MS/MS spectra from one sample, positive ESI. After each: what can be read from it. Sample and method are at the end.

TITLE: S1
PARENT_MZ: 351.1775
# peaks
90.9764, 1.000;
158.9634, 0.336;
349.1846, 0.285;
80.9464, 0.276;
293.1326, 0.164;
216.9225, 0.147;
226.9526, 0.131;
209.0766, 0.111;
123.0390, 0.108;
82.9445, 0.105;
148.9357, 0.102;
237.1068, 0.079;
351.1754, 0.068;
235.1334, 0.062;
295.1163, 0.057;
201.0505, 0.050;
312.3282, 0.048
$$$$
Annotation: Best ion formula, uncertain: C17H28NaO6+. The call may need more than this one scan. Some main peaks are unassigned, so the spectrum may be mixed. Eluted at 10.9 min.

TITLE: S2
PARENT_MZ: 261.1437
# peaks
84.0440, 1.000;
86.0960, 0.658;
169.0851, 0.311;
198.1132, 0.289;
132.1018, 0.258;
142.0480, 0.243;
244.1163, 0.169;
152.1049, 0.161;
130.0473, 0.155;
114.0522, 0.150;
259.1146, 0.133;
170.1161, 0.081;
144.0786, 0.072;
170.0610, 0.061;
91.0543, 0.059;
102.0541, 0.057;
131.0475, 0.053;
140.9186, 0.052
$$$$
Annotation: [M+H]+ of C11H20N2O5; probably gamma-Glutamylleucine, CC(C)CC(NC(=O)CCC(N)C(=O)O)C(=O)O or a near isomer. Likely class: Carboxylic acids and derivatives. Eluted at 1.3 min.
Peak formulas, by exact mass: m/z 84.0440 C4H6NO+ (C7H15NO4 lost) | m/z 86.0960 C5H12N+ (C6H9NO5 lost) | m/z 91.0543 C7H7+ (C4H14N2O5 lost) | m/z 102.0541 C4H8NO2+ (C7H13NO3 lost) | m/z 131.0475 C9H7O+ (C2H14N2O4 lost) | m/z 132.1018 C6H14NO2+ (C5H7NO3 lost) | m/z 169.0851 C9H13O3+ (C2H8N2O2 lost) | m/z 170.1161 C9H16NO2+ (C2H5NO3 lost) | m/z 244.1163 C11H18NO5+ (NH3 lost)
Chance of each structure for C11H20N2O5 [M+H]+: 47% gamma-Glutamylleucine, CC(C)CC(NC(=O)CCC(N)C(=O)O)C(=O)O | 5% gamma-Glu-Ile, CCC(C)C(NC(=O)CCC(N)C(=O)O)C(=O)O | 4% CC(C)CC(NC(CCC(N)=O)C(=O)O)C(=O)O | 3% Glu-Leu, CC(C)CC(NC(=O)C(N)CCC(=O)O)C(=O)O | 41% other

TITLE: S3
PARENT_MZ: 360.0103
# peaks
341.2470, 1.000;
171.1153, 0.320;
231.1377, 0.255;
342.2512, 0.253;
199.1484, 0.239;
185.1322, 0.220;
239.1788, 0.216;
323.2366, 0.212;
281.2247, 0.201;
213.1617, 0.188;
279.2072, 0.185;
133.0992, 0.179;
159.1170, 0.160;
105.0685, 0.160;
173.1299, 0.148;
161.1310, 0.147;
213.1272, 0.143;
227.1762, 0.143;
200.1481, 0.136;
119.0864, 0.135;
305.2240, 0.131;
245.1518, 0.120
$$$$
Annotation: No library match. No confident formula. Fragments with one fitting formula: 105.0685 C8H9+. Eluted at 4.9 min.

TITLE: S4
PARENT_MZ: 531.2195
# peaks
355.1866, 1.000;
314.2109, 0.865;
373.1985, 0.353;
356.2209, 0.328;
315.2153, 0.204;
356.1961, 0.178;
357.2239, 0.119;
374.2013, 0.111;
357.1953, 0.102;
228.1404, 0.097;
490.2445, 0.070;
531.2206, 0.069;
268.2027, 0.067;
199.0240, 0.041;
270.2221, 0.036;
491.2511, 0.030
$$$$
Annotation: Best ion formula, uncertain: C26H36NaO10+. Eluted at 4.2 min.
Peak formulas, by exact mass: m/z 355.1866 C20H28NaO4+ (C6H8O6 lost) | m/z 356.1961 C22H28O4+• | m/z 373.1985 C22H29O5+ (C4H7NaO5 lost) | m/z 531.2206 C26H36NaO10+ (precursor)

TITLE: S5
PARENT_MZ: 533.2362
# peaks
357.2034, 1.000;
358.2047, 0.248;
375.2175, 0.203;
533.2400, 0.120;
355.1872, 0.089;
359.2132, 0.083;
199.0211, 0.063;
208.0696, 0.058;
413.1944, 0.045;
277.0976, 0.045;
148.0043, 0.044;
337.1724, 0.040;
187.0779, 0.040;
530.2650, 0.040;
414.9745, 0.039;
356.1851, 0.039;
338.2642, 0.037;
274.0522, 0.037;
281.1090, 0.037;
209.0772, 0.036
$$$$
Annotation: Best ion formula, uncertain: C26H38NaO10+. Eluted at 4.4 min.
Peak formulas, by exact mass: m/z 199.0211 C6H8NaO6+ | m/z 357.2034 C22H29O4+ (C4H9NaO6 lost) | m/z 413.1944 C24H29O6+ (C2H9NaO4 lost)

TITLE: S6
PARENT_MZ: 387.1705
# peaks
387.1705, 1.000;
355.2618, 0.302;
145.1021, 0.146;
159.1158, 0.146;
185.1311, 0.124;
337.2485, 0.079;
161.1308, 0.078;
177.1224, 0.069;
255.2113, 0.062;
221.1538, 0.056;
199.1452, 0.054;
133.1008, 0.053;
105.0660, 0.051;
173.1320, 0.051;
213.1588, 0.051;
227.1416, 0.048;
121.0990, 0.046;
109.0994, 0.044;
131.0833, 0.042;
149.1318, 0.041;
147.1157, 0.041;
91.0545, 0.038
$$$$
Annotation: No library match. No confident formula. Fragments with one fitting formula: 173.1320 C13H17+, 161.1308 C12H17+, 159.1158 C12H15+, 149.1318 C11H17+, 147.1157 C11H15+, 133.1008 C10H13+. Eluted at 4.9 min.

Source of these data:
Species: Mus musculus
MS platform: maXis
Preparation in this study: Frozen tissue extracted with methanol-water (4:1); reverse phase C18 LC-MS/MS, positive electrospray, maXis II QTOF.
Study design: Mice on normal chow or a protein restricted diet were gavaged with one of three isotopically labeled conjugated bile acids (Leu-CA, Phe-CA, Tyr-CA). Liver, small intestine and colon were extracted and analysed by LC-MS/MS to follow bile acid metabolism across tissues and diets.
Sample: material: small intestine; sex: male; latitude and longitude as deposited: 32.88 N, 117.23 W; treatment: gavage of labeled Tyr-CA; method: C18 reverse phase, ESI positive, maXis II; extract: methanol-water (4:1); medium: normal chow
Project: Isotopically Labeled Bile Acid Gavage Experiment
Keywords: bile acids, stable isotope labeling
